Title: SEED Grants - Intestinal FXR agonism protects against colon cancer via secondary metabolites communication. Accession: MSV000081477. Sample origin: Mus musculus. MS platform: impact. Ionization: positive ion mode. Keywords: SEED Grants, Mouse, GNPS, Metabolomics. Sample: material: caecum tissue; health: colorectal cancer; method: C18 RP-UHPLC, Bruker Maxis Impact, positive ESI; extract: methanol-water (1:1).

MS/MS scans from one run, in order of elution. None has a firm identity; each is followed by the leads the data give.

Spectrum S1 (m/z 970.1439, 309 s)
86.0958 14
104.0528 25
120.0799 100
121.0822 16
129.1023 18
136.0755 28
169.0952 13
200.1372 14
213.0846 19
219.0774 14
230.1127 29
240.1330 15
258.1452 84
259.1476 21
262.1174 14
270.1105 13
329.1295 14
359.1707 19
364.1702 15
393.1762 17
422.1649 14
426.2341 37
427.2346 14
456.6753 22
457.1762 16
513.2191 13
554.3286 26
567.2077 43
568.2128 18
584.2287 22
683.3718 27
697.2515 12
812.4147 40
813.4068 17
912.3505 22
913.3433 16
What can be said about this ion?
Fragments with one fitting formula: 120.0799 C8H10N+, 86.0958 C5H12N+. No formula scored well. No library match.

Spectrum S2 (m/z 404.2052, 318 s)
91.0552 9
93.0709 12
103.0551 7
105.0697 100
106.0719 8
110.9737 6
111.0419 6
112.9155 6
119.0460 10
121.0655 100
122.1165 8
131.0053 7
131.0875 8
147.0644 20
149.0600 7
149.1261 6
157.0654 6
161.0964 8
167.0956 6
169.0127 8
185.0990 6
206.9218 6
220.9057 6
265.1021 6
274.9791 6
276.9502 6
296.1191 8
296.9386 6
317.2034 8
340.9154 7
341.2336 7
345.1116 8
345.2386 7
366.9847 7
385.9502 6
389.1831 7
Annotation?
Tentative composition C22H30NO6+. A better scan would help confirm this. Confidence 0.74.
Peak formulas, by exact mass: 91.0552 C7H7+; 93.0709 C7H9+; 103.0551 C8H7+; 105.0697 C8H9+; 121.0655 C8H9O+; 147.0644 C6H11O4+; 149.0600 C9H9O2+; 157.0654 C11H9O+; 161.0964 C11H13O+; 169.0127 C7H5O5+

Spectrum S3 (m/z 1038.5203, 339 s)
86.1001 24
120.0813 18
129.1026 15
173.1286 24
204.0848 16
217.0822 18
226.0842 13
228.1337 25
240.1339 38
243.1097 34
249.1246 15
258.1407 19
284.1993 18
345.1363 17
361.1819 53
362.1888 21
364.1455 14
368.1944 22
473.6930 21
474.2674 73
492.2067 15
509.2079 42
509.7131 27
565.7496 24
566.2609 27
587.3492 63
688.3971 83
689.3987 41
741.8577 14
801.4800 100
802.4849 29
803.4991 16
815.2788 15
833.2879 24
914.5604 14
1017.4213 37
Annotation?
Fragments with one fitting formula: 129.1026 C6H13N2O+, 120.0813 C8H10N+. No formula scored well. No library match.

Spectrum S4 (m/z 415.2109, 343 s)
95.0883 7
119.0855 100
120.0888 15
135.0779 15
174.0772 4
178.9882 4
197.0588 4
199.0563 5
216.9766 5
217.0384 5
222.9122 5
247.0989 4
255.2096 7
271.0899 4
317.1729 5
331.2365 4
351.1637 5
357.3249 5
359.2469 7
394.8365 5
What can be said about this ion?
C24H31O6+; most likely C24H30O6 as [M+H]+. No structure assigned. Confidence 0.78.
Ranked candidates for C24H30O6 [M+H]+: 0.11 Austinoneol, C=C1C2(C)CC3=C(C)C4(C=CC(=O)OC4(C)C)CCC3(C)C1(C(=O)OC)C(=O)C2O; 0.89 other
Peak formulas, by exact mass: 119.0855 C9H11+; 197.0588 C13H9O2+; 255.2096 C19H27+; 317.1729 C19H25O4+ loss of C5H6O2

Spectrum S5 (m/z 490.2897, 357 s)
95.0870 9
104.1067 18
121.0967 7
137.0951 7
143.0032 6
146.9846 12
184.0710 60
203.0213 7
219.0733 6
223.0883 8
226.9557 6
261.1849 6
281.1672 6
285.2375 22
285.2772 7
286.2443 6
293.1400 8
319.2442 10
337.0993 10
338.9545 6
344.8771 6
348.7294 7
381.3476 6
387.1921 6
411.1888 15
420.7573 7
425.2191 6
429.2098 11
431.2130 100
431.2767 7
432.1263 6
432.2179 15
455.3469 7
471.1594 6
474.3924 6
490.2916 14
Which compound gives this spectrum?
Likely the lipid LPC 14:0 (C22H46NO7P, [M+Na]+). Confidence 0.76.
Peak formulas, by exact mass: 104.1067 C5H14NO+; 137.0951 C9H13O+; 146.9846 C4H4O4P+; 261.1849 C17H25O2+; 285.2772 C18H37O2+; 431.2130 C19H37NaO7P+ loss of C3H9N; 490.2916 C22H46NNaO7P+ (precursor)

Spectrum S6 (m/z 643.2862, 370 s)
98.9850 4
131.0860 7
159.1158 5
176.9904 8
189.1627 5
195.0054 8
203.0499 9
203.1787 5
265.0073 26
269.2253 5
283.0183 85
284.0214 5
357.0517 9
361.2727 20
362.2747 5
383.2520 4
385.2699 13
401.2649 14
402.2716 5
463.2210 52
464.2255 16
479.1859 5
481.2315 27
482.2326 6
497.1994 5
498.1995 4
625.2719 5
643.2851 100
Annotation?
A weak lead: LPI 20:4, C29H49O12P, [M+Na]+. Confidence 0.56.
Peak formulas, by exact mass: 131.0860 C10H11+; 159.1158 C12H15+; 189.1627 C14H21+; 203.1787 C15H23+; 265.0073 C6H11NaO8P+; 283.0183 C6H13NaO9P+; 463.2210 C23H37NaO6P+; 481.2315 C23H39NaO7P+; 625.2719 C29H47NaO11P+ loss of H2O; 643.2851 C29H49NaO12P+ (precursor)

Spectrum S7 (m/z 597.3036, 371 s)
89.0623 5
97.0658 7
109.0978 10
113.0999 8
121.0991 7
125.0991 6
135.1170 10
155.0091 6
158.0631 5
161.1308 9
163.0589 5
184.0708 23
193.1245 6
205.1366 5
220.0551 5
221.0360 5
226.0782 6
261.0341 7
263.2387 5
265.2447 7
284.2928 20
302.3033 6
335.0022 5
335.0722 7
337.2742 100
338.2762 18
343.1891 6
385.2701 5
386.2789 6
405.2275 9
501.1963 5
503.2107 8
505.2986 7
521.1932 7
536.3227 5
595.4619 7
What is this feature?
A weak lead: LPI 18:2, C27H49O12P, [M+H]+. Confidence 0.61.
Peak formulas, by exact mass: 135.1170 C10H15+; 155.0091 C3H8O5P+; 163.0589 C6H11O5+; 221.0360 C11H10O3P+; 335.0722 C9H20O11P+; 337.2742 C21H37O3+; 343.1891 C14H32O7P+

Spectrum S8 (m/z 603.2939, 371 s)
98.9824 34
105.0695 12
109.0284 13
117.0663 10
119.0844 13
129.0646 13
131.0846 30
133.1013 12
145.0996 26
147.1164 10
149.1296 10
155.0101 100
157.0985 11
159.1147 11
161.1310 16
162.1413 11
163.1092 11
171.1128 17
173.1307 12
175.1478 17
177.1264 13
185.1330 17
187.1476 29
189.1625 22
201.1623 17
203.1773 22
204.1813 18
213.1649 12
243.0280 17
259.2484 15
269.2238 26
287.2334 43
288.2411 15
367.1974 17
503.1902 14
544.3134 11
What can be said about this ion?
Tentative composition C29H48O11P+. A better scan would help confirm this. Confidence 0.72.
Peak formulas, by exact mass: 105.0695 C8H9+; 109.0284 C6H5O2+; 119.0844 C9H11+; 131.0846 C10H11+; 133.1013 C10H13+; 145.0996 C11H13+; 147.1164 C11H15+; 155.0101 C3H8O5P+; 161.1310 C12H17+; 175.1478 C13H19+; 177.1264 C12H17O+; 185.1330 C14H17+; 187.1476 C14H19+; 189.1625 C14H21+; 201.1623 C15H21+; 213.1649 C16H21+; 243.0280 C13H7O5+; 269.2238 C20H29+

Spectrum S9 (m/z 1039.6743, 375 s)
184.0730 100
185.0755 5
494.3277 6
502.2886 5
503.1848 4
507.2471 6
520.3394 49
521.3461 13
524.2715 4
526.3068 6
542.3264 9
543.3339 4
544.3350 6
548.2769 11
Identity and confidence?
Tentative composition C52H101N2O14P2+. Confidence 0.78.

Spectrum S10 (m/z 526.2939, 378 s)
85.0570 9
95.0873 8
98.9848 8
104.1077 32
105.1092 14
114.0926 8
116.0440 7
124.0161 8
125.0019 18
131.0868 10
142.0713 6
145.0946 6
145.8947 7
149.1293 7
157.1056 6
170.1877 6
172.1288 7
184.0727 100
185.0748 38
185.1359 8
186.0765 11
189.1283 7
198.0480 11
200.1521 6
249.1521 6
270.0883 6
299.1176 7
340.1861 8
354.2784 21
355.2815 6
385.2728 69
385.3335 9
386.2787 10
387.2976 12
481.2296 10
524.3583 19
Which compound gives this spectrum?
Ion formula C27H45NO7P+; adduct and structure open. A better scan would help confirm this. Confidence 0.95.
Peak formulas, by exact mass: 98.9848 H4O4P+; 104.1077 C5H14NO+; 124.0161 C2H7NO3P+; 189.1283 C13H17O+; 270.0883 C12H17NO4P+; 340.1861 C14H31NO6P+; 385.2728 C25H37O3+

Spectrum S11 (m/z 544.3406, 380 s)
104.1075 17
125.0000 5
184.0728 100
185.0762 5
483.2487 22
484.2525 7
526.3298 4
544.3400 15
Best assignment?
Likely the lipid LPC 20:4 (C28H50NO7P, [M+H]+). Confidence 0.73.
Peak formulas, by exact mass: 104.1075 C5H14NO+; 125.0000 C2H6O4P+; 526.3298 C28H49NO6P+ loss of H2O; 544.3400 C28H51NO7P+ (precursor)

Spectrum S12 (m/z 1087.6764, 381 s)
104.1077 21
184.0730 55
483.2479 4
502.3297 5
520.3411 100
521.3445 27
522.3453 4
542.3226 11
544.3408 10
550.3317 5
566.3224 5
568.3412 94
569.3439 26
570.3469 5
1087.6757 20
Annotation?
Ion formula C56H101N2O14P2+; adduct and structure open. A better scan would help confirm this. Much of the strong signal is not assigned to this ion.

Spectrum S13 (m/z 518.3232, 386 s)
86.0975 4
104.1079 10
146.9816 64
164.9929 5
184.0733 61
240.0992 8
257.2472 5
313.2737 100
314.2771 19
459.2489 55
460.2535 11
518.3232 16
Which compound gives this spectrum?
Likely the lipid LPC 16:0 (C24H50NO7P, [M+Na]+). Confidence 0.71.
Peak formulas, by exact mass: 104.1079 C5H14NO+; 146.9816 C2H5NaO4P+; 164.9929 C2H7NaO5P+; 257.2472 C16H33O2+; 313.2737 C19H37O3+; 459.2489 C21H41NaO7P+ loss of C3H9N; 518.3232 C24H50NNaO7P+ (precursor)

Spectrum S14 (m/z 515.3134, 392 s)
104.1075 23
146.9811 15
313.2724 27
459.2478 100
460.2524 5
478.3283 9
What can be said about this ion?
Precursor loses C4H8 to 459.2478. Fragments with one fitting formula: 104.1075 C5H14NO+. No formula scored well. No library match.

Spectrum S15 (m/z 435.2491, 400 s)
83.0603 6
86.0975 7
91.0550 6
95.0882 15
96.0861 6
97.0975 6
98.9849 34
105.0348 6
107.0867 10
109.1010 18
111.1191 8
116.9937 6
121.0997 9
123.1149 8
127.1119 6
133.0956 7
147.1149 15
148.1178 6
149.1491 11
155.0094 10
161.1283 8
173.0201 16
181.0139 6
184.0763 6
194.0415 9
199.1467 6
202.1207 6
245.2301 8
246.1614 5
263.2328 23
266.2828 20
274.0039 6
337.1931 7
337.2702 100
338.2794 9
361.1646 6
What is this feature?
Ion formula C21H40O7P+; adduct and structure open. A better scan would help confirm this. Much of the strong signal is not assigned to this ion.

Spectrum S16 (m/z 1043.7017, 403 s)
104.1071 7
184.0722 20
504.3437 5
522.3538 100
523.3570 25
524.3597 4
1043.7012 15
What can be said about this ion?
Ion formula C52H105N2O14P2+; adduct and structure open. Much of the strong signal is not assigned to this ion.
